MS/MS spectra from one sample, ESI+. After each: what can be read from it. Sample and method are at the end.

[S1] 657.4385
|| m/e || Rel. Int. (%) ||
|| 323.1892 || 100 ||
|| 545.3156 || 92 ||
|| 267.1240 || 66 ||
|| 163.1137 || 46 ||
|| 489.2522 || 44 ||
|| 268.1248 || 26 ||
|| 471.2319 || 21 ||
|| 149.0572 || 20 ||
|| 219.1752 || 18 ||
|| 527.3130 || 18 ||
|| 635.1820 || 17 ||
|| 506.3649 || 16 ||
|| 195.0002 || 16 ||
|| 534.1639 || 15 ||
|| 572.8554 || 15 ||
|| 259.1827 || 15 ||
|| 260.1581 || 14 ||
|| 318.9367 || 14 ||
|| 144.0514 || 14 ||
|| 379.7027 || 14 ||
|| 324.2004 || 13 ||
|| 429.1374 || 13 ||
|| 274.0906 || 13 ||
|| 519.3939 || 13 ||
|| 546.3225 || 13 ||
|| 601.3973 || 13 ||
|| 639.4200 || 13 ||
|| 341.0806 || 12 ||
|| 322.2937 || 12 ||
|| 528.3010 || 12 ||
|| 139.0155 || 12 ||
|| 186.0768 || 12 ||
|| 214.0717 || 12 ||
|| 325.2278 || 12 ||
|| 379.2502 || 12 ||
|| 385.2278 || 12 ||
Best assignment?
The ion is C39H61O8+. This scan alone may not settle the call. Some main peaks are unassigned, so the spectrum may be mixed. It comes off at 9.7 min.

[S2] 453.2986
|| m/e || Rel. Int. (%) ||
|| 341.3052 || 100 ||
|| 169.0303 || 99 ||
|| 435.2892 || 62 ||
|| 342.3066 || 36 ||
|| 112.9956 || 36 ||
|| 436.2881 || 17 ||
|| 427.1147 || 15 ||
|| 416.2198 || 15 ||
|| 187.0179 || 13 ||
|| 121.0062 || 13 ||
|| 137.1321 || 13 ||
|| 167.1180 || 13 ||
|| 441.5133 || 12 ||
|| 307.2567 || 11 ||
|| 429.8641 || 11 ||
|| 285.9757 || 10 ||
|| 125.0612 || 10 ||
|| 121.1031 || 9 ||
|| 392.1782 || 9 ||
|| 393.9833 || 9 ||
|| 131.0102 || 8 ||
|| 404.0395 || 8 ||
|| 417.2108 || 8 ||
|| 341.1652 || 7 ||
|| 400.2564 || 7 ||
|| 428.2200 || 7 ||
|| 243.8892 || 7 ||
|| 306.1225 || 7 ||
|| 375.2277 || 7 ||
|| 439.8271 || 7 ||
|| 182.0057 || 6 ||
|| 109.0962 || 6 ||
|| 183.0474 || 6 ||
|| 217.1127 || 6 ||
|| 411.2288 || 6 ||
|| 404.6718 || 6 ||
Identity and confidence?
[M+H]+ of C22H45O7P; probably CCCCCCCCCCCCCCCCCC(=O)OCC(O)COP(=O)(O)OC or a near isomer. It comes off at 9.7 min.

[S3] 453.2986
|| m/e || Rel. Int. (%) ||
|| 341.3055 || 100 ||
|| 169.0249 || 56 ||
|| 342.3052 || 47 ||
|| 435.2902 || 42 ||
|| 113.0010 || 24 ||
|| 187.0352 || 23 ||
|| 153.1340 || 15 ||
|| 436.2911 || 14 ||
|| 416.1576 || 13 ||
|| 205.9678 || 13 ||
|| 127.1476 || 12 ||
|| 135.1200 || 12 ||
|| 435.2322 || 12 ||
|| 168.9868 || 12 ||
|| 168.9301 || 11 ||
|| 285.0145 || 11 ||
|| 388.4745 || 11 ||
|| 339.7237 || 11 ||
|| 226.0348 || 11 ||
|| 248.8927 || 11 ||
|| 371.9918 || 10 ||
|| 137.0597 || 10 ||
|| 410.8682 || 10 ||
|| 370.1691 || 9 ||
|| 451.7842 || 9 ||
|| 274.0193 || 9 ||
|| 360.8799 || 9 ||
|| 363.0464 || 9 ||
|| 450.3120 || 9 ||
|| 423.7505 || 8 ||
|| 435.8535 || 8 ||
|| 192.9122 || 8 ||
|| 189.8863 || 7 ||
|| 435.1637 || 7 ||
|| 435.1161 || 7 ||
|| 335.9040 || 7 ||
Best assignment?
[M+H]+ of C22H45O7P; probably CCCCCCCCCCCCCCCCCC(=O)OCC(O)COP(=O)(O)OC or a near isomer. It comes off at 9.7 min.

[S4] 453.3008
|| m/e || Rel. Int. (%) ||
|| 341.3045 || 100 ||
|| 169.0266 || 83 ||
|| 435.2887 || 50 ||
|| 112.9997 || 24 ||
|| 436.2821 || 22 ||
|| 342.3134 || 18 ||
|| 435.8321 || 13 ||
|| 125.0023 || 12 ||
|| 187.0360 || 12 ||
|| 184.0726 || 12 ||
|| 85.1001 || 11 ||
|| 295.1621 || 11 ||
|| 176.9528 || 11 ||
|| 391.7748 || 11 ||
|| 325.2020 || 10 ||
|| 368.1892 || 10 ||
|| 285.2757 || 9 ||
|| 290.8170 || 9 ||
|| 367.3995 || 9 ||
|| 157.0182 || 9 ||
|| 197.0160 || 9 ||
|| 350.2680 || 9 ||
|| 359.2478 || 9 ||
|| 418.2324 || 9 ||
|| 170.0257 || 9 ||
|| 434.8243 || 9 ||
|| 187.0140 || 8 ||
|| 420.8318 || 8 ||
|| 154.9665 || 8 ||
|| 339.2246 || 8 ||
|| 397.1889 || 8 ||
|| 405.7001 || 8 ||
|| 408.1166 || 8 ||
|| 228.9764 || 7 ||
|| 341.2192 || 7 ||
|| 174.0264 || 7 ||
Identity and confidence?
[M+H]+ of C22H45O7P; probably CCCCCCCCCCCCCCCCCC(=O)OCC(O)COP(=O)(O)OC or a near isomer. Confidence 0.70. It comes off at 9.8 min.
Chance of each structure for C22H45O7P [M+H]+: CCCCCCCCCCCCCCCCCC(=O)OCC(O)COP(=O)(O)OC (0.70); none of these (0.30)
Assigned peaks: 435.2887 = C22H44O6P+; 341.3045 = C21H41O3+; 187.0360 = C4H12O6P+; 184.0726 = C9H12O4+•; 169.0266 = C4H10O5P+; 112.9997 = CH6O4P+

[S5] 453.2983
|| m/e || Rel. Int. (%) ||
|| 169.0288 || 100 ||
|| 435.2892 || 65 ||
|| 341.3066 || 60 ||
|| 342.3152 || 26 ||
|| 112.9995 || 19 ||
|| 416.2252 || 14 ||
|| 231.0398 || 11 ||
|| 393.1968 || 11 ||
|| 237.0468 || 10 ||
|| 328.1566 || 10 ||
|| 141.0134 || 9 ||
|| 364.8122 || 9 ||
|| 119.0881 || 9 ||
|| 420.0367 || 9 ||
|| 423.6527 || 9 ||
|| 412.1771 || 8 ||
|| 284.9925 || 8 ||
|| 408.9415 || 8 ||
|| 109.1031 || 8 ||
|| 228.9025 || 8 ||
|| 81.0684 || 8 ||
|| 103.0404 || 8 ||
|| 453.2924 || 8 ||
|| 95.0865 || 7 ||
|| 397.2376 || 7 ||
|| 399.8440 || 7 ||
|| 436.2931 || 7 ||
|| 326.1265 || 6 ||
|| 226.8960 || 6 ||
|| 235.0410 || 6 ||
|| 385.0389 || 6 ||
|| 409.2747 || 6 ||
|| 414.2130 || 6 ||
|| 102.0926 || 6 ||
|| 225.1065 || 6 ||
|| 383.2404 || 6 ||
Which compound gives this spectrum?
Tentative composition C22H46O7P+. Likely class: Glycerophospholipids. Confidence 0.77. It comes off at 9.8 min.
Assigned peaks: 435.2892 = C22H44O6P+; 397.2376 = C18H38O7P+; 341.3066 = C21H41O3+; 112.9995 = CH6O4P+; 95.0865 = C7H11+

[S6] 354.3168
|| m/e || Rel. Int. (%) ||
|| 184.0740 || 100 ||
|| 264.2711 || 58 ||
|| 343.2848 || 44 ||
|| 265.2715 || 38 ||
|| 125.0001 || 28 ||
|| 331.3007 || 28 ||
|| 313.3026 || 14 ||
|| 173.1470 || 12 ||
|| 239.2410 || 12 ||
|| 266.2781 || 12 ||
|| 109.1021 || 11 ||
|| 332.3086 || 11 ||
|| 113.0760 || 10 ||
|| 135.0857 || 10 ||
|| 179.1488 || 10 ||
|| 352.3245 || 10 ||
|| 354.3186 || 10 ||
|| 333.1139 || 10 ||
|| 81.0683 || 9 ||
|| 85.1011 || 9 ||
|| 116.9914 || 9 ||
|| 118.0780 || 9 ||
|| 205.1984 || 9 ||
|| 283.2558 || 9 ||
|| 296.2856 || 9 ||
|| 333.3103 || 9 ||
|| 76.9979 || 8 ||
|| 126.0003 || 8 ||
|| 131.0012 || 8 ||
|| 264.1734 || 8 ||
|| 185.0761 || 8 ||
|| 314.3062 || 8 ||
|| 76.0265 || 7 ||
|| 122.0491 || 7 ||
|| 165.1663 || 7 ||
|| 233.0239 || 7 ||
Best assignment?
Small ions: 109.1021 C8H13+, 85.1011 C6H13+. No formula scored well. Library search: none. It comes off at 9.8 min.

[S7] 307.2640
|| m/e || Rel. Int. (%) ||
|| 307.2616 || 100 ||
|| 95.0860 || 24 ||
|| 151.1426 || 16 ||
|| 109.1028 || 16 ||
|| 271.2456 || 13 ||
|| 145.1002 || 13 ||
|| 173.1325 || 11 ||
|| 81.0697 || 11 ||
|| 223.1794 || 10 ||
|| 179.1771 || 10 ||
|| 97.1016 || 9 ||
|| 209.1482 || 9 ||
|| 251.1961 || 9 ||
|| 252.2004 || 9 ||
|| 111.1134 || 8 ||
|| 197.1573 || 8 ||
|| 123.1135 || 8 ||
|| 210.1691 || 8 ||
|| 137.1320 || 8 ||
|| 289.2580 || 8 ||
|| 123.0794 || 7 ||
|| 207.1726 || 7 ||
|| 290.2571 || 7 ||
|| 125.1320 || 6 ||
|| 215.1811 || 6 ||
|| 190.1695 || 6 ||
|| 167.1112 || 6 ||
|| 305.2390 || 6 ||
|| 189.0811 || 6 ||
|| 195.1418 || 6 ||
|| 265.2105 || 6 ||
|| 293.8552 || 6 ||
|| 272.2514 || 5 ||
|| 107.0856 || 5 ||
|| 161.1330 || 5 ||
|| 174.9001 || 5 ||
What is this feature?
The ion is C20H35O2+. It comes off at 9.8 min.

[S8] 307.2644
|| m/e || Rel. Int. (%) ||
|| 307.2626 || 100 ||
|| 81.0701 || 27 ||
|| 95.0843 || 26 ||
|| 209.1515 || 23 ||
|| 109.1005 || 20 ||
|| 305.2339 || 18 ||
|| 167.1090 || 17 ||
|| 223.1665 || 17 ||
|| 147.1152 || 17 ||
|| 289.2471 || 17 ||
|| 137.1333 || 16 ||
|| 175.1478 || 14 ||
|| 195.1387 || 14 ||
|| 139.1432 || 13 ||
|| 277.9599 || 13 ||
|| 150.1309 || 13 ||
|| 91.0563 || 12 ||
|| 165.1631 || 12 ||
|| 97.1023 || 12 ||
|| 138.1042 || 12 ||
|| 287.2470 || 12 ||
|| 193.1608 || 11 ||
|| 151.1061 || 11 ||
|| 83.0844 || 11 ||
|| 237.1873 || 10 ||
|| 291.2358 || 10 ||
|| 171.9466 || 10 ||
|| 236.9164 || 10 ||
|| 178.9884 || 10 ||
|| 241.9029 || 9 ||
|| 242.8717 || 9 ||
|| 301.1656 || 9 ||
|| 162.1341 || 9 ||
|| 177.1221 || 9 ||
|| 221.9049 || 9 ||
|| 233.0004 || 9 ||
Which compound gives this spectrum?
The ion is C20H35O2+. It comes off at 9.8 min.

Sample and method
Sample origin: Mus musculus
Instrument: maXis
Preparation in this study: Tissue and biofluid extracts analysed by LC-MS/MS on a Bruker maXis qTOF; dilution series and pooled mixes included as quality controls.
Material: small intestine
Treatment: poly I:C, Streptococcus
Data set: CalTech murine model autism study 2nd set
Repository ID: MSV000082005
